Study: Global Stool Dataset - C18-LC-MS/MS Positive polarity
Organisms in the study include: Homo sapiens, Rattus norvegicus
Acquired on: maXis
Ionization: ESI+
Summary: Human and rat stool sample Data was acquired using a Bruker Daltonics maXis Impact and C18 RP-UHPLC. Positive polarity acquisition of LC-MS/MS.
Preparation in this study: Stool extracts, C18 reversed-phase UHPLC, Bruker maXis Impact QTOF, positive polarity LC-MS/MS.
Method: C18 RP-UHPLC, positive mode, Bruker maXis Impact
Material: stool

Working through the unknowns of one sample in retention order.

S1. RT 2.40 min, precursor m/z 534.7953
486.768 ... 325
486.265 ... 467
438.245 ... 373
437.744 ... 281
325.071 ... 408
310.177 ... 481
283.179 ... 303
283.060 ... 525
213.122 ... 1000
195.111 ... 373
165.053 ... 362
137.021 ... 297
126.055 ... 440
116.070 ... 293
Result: Small ions: 126.055 C6H8NO2+, 116.070 C5H10NO2+. No confident formula. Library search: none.

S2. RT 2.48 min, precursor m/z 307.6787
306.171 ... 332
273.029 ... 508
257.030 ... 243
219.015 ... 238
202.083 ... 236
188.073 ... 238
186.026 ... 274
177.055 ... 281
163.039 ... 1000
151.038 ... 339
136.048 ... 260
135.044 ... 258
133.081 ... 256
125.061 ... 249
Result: No confident formula. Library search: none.

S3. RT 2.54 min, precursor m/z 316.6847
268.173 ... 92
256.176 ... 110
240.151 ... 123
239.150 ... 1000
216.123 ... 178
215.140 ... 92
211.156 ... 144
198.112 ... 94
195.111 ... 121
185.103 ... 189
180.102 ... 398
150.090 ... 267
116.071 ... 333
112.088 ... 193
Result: Small ions: 116.071 C5H10NO2+. No confident formula. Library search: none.

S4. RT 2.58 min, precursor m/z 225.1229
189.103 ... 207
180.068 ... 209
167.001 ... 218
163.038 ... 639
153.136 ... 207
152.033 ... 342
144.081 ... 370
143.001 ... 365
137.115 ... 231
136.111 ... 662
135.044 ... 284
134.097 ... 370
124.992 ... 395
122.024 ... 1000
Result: Fragments: 136.111 C9H14N+, 122.024 C6H4NO2+. Best ion formula, uncertain: C11H17N2O3+. Much of the strong signal is not assigned to this ion.

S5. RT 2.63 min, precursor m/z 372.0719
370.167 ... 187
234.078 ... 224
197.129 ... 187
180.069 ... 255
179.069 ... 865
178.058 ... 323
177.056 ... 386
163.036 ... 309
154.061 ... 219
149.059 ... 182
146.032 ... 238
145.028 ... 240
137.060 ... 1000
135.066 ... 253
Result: Small ions: 137.060 C8H9O2+. No confident formula. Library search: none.

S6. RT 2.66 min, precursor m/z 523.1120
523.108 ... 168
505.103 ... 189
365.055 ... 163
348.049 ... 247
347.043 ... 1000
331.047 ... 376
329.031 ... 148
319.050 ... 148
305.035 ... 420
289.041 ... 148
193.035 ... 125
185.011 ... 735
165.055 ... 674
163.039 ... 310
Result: Tentative formulas, best first: C21H23N4O10S+ 0.10. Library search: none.

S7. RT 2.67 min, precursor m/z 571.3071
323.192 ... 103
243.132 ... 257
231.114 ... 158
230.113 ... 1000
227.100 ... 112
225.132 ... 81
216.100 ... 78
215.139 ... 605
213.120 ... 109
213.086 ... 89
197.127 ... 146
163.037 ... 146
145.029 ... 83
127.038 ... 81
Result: Likely formula C25H42N6O9 ([M+H]+, ion C25H43N6O9+). A better scan would help confirm this.
Chance of each structure for C25H42N6O9 [M+H]+: CCC(C)C(NC(=O)C(N)CCC(=O)O)C(=O)NC(C(=O)N1CCCC1C(=O)NC(CC(N)=O)C(=O)O)C(C)C (0.40); not listed (0.60)

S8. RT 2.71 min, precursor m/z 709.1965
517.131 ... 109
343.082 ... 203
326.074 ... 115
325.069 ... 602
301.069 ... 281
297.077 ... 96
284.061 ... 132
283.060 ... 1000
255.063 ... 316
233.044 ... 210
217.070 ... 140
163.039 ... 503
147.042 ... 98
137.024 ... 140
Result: Fragments: 343.082 C18H15O7+, 325.069 C18H13O6+, 301.069 C16H13O6+, 283.060 C16H11O5+, 233.044 C12H9O5+, 163.039 C9H7O3+. Likely formula C32H36O18 ([M+H]+, ion C32H37O18+).
